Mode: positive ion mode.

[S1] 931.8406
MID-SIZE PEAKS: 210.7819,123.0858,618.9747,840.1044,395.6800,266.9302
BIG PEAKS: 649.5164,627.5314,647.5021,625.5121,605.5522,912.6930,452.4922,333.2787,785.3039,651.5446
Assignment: Ion formula probably C58H111N2O6+. Another ion of the same compound would help confirm this. (p = 0.74). tR 28.2 min.
Fragment ions: m/z 333.2787 C22H37O2+ | m/z 605.5522 C39H73O4+ | m/z 625.5121 C36H69N2O6+ | m/z 627.5314 C36H71N2O6+ | m/z 649.5164 C38H69N2O6+ | m/z 651.5446 C39H73NO6+•

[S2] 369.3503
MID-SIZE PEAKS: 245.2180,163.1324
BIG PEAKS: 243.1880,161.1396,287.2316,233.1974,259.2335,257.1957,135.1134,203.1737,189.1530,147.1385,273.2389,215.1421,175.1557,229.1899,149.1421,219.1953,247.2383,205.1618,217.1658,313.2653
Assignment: Ion formula probably C27H45+. A better scan would help confirm this. Much of the strong signal is not assigned to this ion. tR 28.3 min.

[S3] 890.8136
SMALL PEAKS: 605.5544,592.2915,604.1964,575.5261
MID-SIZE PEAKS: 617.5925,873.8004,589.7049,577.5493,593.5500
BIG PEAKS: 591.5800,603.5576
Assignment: Ion formula probably C56H108NO6+. A better scan would help confirm this. tR 28.3 min.

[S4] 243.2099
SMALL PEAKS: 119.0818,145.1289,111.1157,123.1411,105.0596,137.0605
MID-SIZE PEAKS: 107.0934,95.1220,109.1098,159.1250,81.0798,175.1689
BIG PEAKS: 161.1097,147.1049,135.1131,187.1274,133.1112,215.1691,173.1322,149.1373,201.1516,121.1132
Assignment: Ion formula C18H27+; adduct and structure open. A better scan would help confirm this. Much of the strong signal is not assigned to this ion. tR 28.3 min.

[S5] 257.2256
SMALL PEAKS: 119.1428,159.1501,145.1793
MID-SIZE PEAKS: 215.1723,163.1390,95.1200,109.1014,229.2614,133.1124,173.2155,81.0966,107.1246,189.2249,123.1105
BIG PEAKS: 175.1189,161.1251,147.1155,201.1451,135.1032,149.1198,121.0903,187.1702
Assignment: Ion formula C19H29+; adduct and structure open. A better scan would help confirm this. Much of the strong signal is not assigned to this ion. tR 28.3 min.

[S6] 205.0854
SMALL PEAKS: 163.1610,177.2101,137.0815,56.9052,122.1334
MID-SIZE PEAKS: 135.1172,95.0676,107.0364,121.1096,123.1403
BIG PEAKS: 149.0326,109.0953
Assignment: Ion formula C12H13O3+; adduct and structure open. A better scan would help confirm this. Much of the strong signal is not assigned to this ion. tR 28.4 min.

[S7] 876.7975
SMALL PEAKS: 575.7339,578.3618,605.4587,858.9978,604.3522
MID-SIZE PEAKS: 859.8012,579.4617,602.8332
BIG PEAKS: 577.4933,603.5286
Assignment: Ion formula probably C55H106NO6+. Much of the strong signal is not assigned to this ion. tR 28.4 min.

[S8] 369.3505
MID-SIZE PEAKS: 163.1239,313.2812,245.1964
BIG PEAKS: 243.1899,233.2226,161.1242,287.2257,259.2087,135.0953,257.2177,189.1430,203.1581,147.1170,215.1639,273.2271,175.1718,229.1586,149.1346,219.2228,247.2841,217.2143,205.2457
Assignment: Ion formula probably C27H45+. A better scan would help confirm this. Much of the strong signal is not assigned to this ion. tR 28.4 min.

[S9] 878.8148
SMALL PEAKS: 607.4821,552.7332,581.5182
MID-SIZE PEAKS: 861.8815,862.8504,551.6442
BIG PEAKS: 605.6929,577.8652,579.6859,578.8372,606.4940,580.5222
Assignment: Likely formula C55H104O6 ([M+NH4]+, ion C55H108NO6+). Much of the strong signal is not assigned to this ion. tR 28.4 min.

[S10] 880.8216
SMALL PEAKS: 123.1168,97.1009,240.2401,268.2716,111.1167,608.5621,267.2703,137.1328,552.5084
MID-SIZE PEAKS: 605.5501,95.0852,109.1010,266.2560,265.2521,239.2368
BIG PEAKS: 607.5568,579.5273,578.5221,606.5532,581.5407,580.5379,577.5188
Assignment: Ion formula C55H108NO6+; adduct and structure open. What was isolated is the M+2 isotope of that ion. tR 28.5 min.

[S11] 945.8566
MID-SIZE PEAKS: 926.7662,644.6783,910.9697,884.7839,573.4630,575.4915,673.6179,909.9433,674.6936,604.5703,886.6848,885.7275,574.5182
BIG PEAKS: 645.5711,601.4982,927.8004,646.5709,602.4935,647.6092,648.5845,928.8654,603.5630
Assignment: Ion formula probably C59H113N2O6+. Another ion of the same compound would help confirm this. tR 28.5 min.

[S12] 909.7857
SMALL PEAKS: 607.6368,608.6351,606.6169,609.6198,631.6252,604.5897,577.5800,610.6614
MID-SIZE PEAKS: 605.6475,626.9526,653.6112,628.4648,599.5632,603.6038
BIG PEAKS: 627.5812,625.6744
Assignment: Ion formula C57H106NaO6+; adduct and structure open. A better scan would help confirm this. tR 28.5 min.

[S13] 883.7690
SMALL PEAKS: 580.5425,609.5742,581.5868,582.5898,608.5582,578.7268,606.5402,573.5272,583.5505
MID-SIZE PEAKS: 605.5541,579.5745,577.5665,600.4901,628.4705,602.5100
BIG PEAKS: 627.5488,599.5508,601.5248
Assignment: Ion formula C55H104NaO6+; adduct and structure open. A better scan would help confirm this. tR 28.5 min.

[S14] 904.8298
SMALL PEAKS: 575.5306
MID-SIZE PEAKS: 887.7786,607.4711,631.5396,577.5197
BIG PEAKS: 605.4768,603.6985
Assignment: Ion formula probably C57H110NO6+. A better scan would help confirm this. Much of the strong signal is not assigned to this ion. tR 28.6 min.

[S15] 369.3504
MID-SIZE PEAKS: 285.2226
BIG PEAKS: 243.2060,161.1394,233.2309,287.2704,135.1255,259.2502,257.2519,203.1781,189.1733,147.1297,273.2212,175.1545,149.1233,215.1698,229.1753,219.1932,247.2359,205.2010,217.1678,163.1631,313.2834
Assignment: Ion formula probably C27H45+. A better scan would help confirm this. Much of the strong signal is not assigned to this ion. tR 28.6 min.

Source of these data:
Source: Homo sapiens
Preparation in this study: Modified Folch chloroform/methanol extraction of 25 µL plasma; reversed-phase CSH C18 LC with positive ESI on an LTQ Orbitrap Velos; Agilent 6560 IM-QTOF also used.
Method: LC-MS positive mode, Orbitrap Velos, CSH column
Material: plasma
Extract: modified Folch chloroform/methanol
Project: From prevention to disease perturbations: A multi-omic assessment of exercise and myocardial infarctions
